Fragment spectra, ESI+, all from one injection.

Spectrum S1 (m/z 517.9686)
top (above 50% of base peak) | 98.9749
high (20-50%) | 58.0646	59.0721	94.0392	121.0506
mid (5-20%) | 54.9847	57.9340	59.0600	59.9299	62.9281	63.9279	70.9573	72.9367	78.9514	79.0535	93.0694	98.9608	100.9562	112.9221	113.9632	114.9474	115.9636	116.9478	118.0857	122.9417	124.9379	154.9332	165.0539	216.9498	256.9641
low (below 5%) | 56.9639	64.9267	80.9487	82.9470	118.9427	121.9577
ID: Likely inorganic or metal-containing ion. Confidence 0.65. Observed at 1377 s.

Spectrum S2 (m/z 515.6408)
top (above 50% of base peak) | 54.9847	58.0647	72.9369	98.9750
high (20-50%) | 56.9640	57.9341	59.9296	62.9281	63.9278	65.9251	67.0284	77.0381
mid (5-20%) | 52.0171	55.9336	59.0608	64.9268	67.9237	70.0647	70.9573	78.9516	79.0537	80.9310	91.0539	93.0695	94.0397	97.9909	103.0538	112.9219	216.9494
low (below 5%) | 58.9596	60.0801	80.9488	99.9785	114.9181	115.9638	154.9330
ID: Likely inorganic or metal-containing ion. Confidence 0.65. Observed at 1378 s.

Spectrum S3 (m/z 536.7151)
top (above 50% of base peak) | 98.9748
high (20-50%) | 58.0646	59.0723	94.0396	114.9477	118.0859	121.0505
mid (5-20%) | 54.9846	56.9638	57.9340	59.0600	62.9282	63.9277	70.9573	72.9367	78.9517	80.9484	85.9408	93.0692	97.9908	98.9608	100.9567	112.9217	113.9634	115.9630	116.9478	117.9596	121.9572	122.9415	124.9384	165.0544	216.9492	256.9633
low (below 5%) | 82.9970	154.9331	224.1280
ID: Likely inorganic or metal-containing ion. Confidence 0.80. Observed at 1378 s.

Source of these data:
Organism listed for the study: Water
This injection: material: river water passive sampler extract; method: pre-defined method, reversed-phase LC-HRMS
Keywords: Network
